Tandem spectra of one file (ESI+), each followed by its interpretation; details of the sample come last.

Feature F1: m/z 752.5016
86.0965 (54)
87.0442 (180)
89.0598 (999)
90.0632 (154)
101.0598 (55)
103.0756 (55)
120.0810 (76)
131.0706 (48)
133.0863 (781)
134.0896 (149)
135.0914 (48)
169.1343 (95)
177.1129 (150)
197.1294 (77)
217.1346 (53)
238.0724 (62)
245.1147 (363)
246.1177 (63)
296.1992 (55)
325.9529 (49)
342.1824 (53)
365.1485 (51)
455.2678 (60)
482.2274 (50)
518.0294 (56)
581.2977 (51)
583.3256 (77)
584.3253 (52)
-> Fragments with one fitting formula: 169.1343 C9H17N2O+, 120.0810 C8H10N+, 103.0756 C5H11O2+, 101.0598 C5H9O2+, 89.0598 C4H9O2+, 87.0442 C4H7O2+, 86.0965 C5H12N+. No confident formula. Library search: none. Retention time: 6.1 min.

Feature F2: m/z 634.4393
87.0440 (160) C4H7O2+
89.0596 (999) C4H9O2+
101.0597 (140) C5H9O2+
103.0753 (196) C5H11O2+
129.0911 (26)
131.0704 (23)
133.0860 (434)
147.1018 (228) C7H15O3+
161.1175 (20)
177.1126 (60) C8H17O4+
191.1283 (81) C9H19O4+
205.1441 (32)
235.1549 (25)
249.1707 (24)
-> Likely formula C29H60O13 ([M+NH4]+, ion C29H64NO13+). Retention time: 6.2 min.
Chance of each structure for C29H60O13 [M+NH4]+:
CCCCOCCOCCOCCOCCOCCOCCOCCOCCOCCOCCOCCOCCOC 14%
none of these 86%

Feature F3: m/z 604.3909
86.0965 (553)
87.0441 (999) C4H7O2+
89.0598 (249) C4H9O2+
101.0598 (167) C5H9O2+
103.0390 (303) C4H7O3+
103.0754 (34)
117.0547 (215) C5H9O3+
120.0809 (463)
131.0704 (39)
133.0860 (119)
177.1122 (33)
185.1651 (84)
199.1806 (793)
213.1598 (55)
219.1495 (367)
227.1758 (716)
233.1653 (197)
247.1444 (199)
261.1600 (133)
279.1709 (264)
281.2231 (45)
326.2438 (262)
360.2280 (85)
374.2437 (37)
378.2390 (104)
407.0012 (62)
445.3165 (43) C24H45O7+
473.3109 (50) C25H45O8+
-> Composition C27H58NO13+; not identified further. A better scan would help confirm this. Retention time: 6.2 min.

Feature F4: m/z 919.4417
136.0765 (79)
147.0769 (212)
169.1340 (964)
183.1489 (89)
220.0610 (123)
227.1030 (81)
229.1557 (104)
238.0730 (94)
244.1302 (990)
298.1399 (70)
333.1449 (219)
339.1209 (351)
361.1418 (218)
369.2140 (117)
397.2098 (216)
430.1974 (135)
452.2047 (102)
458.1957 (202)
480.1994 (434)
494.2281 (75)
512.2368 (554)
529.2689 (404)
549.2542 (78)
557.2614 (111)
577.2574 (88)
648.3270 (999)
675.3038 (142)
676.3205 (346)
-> Fragments with one fitting formula: 169.1340 C9H17N2O+, 147.0769 C5H11N2O3+. No confident formula. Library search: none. Retention time: 6.3 min.

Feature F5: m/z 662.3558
86.0965 (35)
87.0440 (99) C4H7O2+
89.0597 (475)
90.0630 (45)
101.0598 (55) C5H9O2+
103.0752 (24)
112.1121 (253) C7H14N+
116.0706 (183) C5H10NO2+
120.0810 (21)
133.0860 (269)
134.0894 (31)
136.0759 (88) C8H10NO+
146.0966 (110) C10H12N+
159.0920 (26)
177.1121 (47)
229.1551 (24)
233.1018 (22)
233.1289 (999) C13H17N2O2+
259.1488 (23)
259.1808 (628) C16H23N2O+
261.1237 (659) C14H17N2O3+
279.1345 (125) C14H19N2O4+
287.1760 (382) C17H23N2O2+
287.2123 (21)
376.1873 (455) C19H26N3O5+
384.2292 (75) C22H30N3O3+
519.2886 (24)
547.2899 (24)
-> Tentative composition C36H48N5O7+. Retention time: 6.4 min.

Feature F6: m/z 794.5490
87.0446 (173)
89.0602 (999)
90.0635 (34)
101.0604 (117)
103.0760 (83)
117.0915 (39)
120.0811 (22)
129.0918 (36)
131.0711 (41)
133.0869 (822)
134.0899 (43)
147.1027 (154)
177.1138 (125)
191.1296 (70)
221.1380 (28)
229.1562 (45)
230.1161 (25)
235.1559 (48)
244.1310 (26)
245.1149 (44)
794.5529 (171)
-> Fragments with one fitting formula: 103.0760 C5H11O2+, 101.0604 C5H9O2+, 89.0602 C4H9O2+, 87.0446 C4H7O2+. No confident formula. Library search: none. Retention time: 6.4 min.

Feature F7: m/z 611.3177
86.0965 (167) C5H12N+
87.0440 (157) C4H7O2+
89.0596 (531)
103.0387 (84) C4H7O3+
116.0706 (71) C5H10NO2+
133.0860 (244)
177.1127 (63)
183.1489 (51) C10H19N2O+
219.1124 (54) C12H15N2O2+
229.1549 (54) C11H21N2O3+
235.1067 (151) C10H13N5O2+•
251.1369 (85) C11H20N2NaO3+
258.1216 (82) C12H17N3NaO2+
286.1214 (67)
302.1858 (178) C17H24N3O2+
303.3679 (50)
348.1906 (797)
384.1550 (226) C20H22N3O5+
401.1805 (143)
415.2712 (150)
461.2763 (999)
481.2079 (512)
498.2350 (921)
566.2956 (109) C28H41N5NaO6+ (loss of CH3NO)
593.3358 (68)
594.2909 (184) C29H41N5NaO7+ (loss of NH3)
-> Tentative composition C29H44N6NaO7+. Retention time: 6.5 min.

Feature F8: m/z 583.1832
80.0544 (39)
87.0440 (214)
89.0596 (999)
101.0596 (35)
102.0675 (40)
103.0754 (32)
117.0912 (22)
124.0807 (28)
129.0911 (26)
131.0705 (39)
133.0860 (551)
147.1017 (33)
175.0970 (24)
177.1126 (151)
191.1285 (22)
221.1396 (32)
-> Fragments with one fitting formula: 89.0596 C4H9O2+, 87.0440 C4H7O2+. Ranked ion formulas (unconfirmed): C30H31O12+, score 0.48. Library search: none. Retention time: 6.5 min.

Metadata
Organism: Escherichia coli
Instrument: Orbitrap ID-X
Sample: extract: XAD resin; method: Orbitrap ID-X LC-MS/MS
Data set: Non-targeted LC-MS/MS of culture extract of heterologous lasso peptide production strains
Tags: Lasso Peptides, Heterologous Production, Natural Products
